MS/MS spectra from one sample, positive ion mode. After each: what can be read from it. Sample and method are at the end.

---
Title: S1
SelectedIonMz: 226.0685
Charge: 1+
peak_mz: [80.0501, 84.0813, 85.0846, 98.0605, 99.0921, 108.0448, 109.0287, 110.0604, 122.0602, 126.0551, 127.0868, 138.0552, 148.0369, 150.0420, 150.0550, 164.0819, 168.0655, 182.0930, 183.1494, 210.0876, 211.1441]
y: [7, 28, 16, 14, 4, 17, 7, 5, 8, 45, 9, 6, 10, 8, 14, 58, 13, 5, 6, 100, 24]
Ion formula C8H13NNaO5+; adduct and structure open. This ion alone may not settle the call. Observed at 117 s.

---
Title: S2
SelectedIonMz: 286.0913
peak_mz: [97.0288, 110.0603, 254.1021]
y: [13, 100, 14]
Precursor loses C6H8O6 to 110.0603. Candidate ion formulas, none certain: C12H16NO7+ (score 0.89, explains 89%). Top candidate: [M+H]+ of C12H15NO7. Assuming C12H16NO7+: peaks explained: 110.0603 C6H8NO+, 97.0288 C5H5O2+. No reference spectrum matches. Observed at 118 s.

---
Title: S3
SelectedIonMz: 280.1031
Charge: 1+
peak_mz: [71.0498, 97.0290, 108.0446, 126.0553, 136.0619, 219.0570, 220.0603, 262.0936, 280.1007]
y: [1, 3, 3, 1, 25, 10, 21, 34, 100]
Precursor loses H2O to 262.0936. Candidate ion formulas, none certain: C11H14N5O4+ (score 0.61, explains 67%). Top candidate: [M+H]+ of C11H13N5O4. Assuming C11H14N5O4+: fragment formulas: 262.0936 C11H12N5O3+, 136.0619 C5H6N5+, 126.0553 C6H8NO2+, 108.0446 C6H6NO+, 97.0290 C5H5O2+, 71.0498 C4H7O+. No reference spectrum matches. Observed at 119 s.

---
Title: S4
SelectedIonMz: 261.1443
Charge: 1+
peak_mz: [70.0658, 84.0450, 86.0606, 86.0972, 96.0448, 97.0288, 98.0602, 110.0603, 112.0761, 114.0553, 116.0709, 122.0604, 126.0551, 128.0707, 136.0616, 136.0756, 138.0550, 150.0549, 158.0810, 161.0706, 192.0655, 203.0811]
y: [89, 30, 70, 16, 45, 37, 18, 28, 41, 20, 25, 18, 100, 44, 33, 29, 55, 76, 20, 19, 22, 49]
annotation: ["C4H8N+", "C4H6NO+", "C4H8NO+", "C5H12N+", "C5H6NO+", "C5H5O2+", "C5H8NO+", "C6H8NO+", "C6H10NO+", "C5H8NO2+", "C5H10NO2+", "C7H8NO+", "C6H8NO2+", "C6H10NO2+", null, "C8H10NO+", "C7H8NO2+", "C8H8NO2+", "C7H12NO3+", "C9H9N2O+", null, null]
Likely formula C11H20N2O5 ([M+H]+, ion C11H21N2O5+). Observed at 123 s.

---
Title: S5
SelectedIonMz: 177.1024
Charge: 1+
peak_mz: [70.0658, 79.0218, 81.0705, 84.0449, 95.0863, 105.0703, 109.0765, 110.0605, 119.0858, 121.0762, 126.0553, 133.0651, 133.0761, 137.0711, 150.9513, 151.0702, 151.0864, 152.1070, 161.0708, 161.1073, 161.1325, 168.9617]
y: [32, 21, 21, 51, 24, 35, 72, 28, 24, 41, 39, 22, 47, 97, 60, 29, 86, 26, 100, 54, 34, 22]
annotation: ["C4H8N+", null, "C6H9+ (loss of C4H4N2O)", "C4H6NO+ (loss of C6H7N)", "C7H11+ (loss of C3H2N2O)", "C8H9+ (loss of C2H4N2O)", "C6H9N2+ (loss of C4H4O)", "C6H8NO+ (loss of C4H5N)", "C9H11+ (loss of CH2N2O)", "C7H9N2+ (loss of C3H4O)", null, "C9H9O+ (loss of CH4N2)", "C8H9N2+ (loss of C2H4O)", "C7H9N2O+ (loss of C3H4)", null, null, "C8H11N2O+ (loss of C2H2)", null, "C9H9N2O+ (loss of CH4)", null, null, null]
Tentative composition C10H13N2O+. This ion alone may not settle the call. Observed at 125 s.

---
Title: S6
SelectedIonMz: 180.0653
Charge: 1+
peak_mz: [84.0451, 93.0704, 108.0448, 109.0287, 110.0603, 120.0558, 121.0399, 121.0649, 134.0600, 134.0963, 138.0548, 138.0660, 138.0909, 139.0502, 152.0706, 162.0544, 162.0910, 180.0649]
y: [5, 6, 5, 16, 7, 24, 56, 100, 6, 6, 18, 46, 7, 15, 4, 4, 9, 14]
Likely formula C9H9NO3 ([M+H]+, ion C9H10NO3+). Observed at 125 s.

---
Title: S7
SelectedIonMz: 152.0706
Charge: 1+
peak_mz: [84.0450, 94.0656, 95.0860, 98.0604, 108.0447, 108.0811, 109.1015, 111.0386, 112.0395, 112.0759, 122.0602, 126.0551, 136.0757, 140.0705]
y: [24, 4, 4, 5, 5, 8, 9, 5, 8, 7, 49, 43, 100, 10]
annotation: ["C4H6NO+ (loss of C4H4O)", "C6H8N+ (loss of C2H2O2)", null, "C5H8NO+ (loss of C3H2O)", "C6H6NO+ (loss of C2H4O)", "C7H10N+ (loss of CO2)", null, null, "C5H6NO2+ (loss of C3H4)", null, "C7H8NO+ (loss of CH2O)", "C6H8NO2+ (loss of C2H2)", null, null]
Ion formula C8H10NO2+; adduct and structure open. Observed at 128 s.

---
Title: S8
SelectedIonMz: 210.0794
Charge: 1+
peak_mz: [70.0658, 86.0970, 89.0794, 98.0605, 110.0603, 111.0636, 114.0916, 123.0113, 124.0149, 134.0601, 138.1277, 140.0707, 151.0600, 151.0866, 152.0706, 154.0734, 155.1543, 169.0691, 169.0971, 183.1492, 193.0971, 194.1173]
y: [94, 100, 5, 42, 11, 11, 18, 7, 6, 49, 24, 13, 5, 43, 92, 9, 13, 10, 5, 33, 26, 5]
Tentative composition C7H16NO4S+. Observed at 130 s.

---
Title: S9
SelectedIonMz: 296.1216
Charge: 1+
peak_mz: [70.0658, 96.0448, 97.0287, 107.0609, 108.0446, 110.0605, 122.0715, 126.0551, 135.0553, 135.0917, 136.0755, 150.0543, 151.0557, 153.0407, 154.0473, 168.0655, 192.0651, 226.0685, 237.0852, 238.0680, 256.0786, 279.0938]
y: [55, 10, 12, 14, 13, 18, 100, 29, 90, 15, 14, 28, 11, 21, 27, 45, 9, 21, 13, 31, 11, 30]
Small ions: 168.0655 C8H10NO3+, 136.0755 C8H10NO+, 135.0917 C8H11N2+, 126.0551 C6H8NO2+, 122.0715 C6H8N3+, 110.0605 C6H8NO+, 108.0446 C6H6NO+, 107.0609 C6H7N2+, 97.0287 C5H5O2+, 96.0448 C5H6NO+. No confident formula. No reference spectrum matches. Observed at 131 s.

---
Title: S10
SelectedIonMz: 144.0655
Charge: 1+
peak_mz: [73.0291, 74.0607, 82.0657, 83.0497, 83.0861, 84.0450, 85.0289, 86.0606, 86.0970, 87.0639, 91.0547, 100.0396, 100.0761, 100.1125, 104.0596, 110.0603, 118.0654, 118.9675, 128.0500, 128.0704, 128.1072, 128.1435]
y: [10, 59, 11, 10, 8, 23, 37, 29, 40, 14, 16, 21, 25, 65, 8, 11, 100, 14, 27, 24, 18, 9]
Tentative composition C6H10NO3+. Some main peaks are unassigned, so the spectrum may be mixed. Observed at 132 s.

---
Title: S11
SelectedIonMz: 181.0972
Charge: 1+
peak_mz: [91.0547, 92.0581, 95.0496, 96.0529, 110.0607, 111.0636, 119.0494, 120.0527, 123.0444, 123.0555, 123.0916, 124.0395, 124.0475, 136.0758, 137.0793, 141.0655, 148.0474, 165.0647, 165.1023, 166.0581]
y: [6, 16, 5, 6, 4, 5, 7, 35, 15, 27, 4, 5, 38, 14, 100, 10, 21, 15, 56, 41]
Tentative composition C9H13N2O2+. Some main peaks are unassigned, so the spectrum may be mixed. Observed at 132 s.

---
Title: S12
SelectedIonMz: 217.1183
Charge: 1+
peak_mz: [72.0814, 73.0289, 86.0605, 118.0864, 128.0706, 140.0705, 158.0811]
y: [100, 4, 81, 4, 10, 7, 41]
annotation: ["C4H10N+", "C3H5O2+", "C4H8NO+", "C5H12NO2+ (loss of C4H5NO2)", "C6H10NO2+ (loss of C3H7NO2)", "C7H10NO2+ (loss of C2H7NO2)", "C7H12NO3+ (loss of C2H5NO)"]
Likely formula C9H16N2O4 ([M+H]+, ion C9H17N2O4+). Observed at 135 s.
Chance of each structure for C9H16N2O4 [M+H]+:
- 16% CC(=O)NCCCC(=O)NC(C)C(=O)O (in silico)
- 84% something else

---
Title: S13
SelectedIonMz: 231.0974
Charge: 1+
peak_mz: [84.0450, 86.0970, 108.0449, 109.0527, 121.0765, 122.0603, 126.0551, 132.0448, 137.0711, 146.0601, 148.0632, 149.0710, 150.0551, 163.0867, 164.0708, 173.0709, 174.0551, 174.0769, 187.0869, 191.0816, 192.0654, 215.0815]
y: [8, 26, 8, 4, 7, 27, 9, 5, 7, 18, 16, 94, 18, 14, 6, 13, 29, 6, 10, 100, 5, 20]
Ion formula C9H15N2O5+; adduct and structure open. A better scan would help confirm this. Observed at 137 s.

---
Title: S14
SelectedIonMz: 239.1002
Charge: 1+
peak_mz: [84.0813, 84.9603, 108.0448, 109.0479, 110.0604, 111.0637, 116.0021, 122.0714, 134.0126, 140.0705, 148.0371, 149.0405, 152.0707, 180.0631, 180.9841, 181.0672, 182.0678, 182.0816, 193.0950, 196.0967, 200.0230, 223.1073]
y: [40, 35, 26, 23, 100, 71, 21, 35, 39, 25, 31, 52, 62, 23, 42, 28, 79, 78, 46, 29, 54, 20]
Ion formula C9H16N2NaO4+; adduct and structure open. This ion alone may not settle the call. Observed at 139 s.

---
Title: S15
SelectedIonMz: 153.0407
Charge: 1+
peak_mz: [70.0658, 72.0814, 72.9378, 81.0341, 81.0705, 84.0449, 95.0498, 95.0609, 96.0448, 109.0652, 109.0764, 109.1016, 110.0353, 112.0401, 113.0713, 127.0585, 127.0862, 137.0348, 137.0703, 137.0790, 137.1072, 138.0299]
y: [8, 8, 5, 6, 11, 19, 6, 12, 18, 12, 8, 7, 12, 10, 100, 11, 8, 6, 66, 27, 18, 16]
Tentative composition C5H5N4O2+. A better scan would help confirm this. Some main peaks are unassigned, so the spectrum may be mixed. Observed at 140 s.

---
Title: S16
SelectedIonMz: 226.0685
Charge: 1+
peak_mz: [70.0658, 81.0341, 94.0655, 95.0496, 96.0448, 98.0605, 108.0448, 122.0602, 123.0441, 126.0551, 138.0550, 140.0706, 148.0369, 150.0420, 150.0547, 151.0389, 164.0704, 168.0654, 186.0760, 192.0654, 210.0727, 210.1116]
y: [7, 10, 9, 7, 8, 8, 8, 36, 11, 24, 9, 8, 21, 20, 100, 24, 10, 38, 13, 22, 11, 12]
annotation: ["C4H8N+", "C5H5O+", "C6H8N+", "C6H7O+", "C5H6NO+", "C5H8NO+", "C6H6NO+", "C7H8NO+", "C7H7O2+", "C6H8NO2+", "C7H8NO2+ (loss of CH5NaO3)", "C7H10NO2+ (loss of CH3NaO3)", "C6H7NNaO2+ (loss of C2H6O3)", null, "C8H8NO2+ (loss of H5NaO3)", "C8H7O3+ (loss of H6NNaO2)", null, "C8H10NO3+ (loss of H3NaO2)", "C8H12NO4+ (loss of HNaO)", null, null, null]
Tentative composition C8H13NNaO5+. This ion alone may not settle the call. Observed at 141 s.

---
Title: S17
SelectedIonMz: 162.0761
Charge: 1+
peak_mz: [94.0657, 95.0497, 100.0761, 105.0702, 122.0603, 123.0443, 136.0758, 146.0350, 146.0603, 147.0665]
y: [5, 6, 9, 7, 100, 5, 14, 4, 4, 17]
Ion formula C6H12NO4+; adduct and structure open. A better scan would help confirm this. Some main peaks are unassigned, so the spectrum may be mixed. Observed at 143 s.

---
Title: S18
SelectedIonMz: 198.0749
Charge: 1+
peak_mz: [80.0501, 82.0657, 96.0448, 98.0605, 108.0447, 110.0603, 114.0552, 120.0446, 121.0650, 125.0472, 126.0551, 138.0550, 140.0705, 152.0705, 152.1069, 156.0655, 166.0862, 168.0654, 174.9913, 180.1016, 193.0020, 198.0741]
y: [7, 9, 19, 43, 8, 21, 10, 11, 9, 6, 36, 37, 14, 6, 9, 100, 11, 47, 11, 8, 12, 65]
Precursor loses CH2O to 168.0654, C2H2O to 156.0655, C2H4O2 to 138.0550. Small ions: 168.0654 C8H10NO3+, 156.0655 C7H10NO3+, 152.0705 C8H10NO2+, 140.0705 C7H10NO2+, 138.0550 C7H8NO2+, 126.0551 C6H8NO2+, 121.0650 C8H9O+, 114.0552 C5H8NO2+, 110.0603 C6H8NO+, 108.0447 C6H6NO+, 98.0605 C5H8NO+, 96.0448 C5H6NO+, 82.0657 C5H8N+. No confident formula. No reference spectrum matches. Observed at 144 s.

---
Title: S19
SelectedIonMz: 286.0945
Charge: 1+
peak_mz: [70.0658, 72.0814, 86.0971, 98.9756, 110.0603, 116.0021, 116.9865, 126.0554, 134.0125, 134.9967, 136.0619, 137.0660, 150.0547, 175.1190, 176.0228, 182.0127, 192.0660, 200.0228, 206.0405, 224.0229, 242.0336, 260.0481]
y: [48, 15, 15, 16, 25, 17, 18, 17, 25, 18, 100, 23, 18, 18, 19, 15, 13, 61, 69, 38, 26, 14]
annotation: ["C4H8N+", "C4H10N+", null, null, "C6H8NO+", "C3HFN2O2+•", "C3FNO3+•", null, null, null, "C5H6N5+", null, "C8H8NO2+", null, null, "C7H3FN2O3+•", "C7H11FNO4+ (loss of C3H2N4)", "C7H5FN2O4+•", null, "C9H5FN2O4+•", null, null]
Likely formula C10H12FN5O4 ([M+H]+, ion C10H13FN5O4+). Likely class: Purine nucleosides. A better scan would help confirm this. Observed at 144 s.
Chance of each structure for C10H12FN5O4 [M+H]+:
- 6% Nc1ncnc2c1ncn2C1OC(F)(CO)C(O)C1O
- 5% Nc1ncnc2c1ncn2C1OC(COF)C(O)C1O
- 4% Nc1ncnc2c1ncn2C1OC(CO)C(OF)C1O
- 4% Nc1ncnc2c1ncn2C1OC(C(O)F)C(O)C1O
- 81% something else

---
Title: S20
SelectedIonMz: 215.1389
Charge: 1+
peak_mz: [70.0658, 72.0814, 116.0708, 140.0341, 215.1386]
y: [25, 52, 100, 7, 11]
annotation: ["C4H8N+", "C4H10N+", "C5H10NO2+ (loss of C5H9NO)", null, "precursor"]
[M+H]+ of C10H18N2O3; probably Valylproline, CC(C)C(N)C(=O)N1CCCC1C(=O)O or a near isomer. Likely class: Carboxylic acids and derivatives. Observed at 144 s.
Chance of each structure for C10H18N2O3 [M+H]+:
- 75% Valylproline, CC(C)C(N)C(=O)N1CCCC1C(=O)O
- 25% something else

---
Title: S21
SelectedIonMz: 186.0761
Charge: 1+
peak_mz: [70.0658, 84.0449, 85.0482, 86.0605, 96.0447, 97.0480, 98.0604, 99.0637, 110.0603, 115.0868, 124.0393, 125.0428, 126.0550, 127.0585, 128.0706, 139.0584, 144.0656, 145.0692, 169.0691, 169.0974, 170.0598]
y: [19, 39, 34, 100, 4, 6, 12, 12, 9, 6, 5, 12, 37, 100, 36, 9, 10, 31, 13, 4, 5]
annotation: ["C4H8N+", "C4H6NO+", null, "C4H8NO+", "C5H6NO+ (loss of C3H6O3)", null, "C5H8NO+ (loss of C3H4O3)", null, "C6H8NO+ (loss of C2H4O3)", null, "C6H6NO2+ (loss of C2H6O2)", null, "C6H8NO2+ (loss of C2H4O2)", null, "C6H10NO2+ (loss of C2H2O2)", null, "C6H10NO3+ (loss of C2H2O)", null, null, null, null]
Likely formula C8H11NO4 ([M+H]+, ion C8H12NO4+). Observed at 145 s.

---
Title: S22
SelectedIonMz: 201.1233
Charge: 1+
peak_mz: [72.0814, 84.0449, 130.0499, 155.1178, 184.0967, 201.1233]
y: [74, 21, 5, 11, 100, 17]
annotation: ["C4H10N+", "C4H6NO+", "C5H8NO3+ (loss of C4H9N)", "C8H15N2O+ (loss of CH2O2)", "C9H14NO3+ (loss of NH3)", "precursor"]
Likely formula C9H16N2O3 ([M+H]+, ion C9H17N2O3+). Likely class: Carboxylic acids and derivatives. Observed at 146 s.
Chance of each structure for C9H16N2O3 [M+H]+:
- 19% 2-amino-5-oxo-5-pyrrolidin-1-ylpentanoic acid, NC(CCC(=O)N1CCCC1)C(=O)O (in silico)
- 81% something else

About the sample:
Instrument: Q Exactive
Medium: YMS
Run type: medium control
Extract: methanol
Title: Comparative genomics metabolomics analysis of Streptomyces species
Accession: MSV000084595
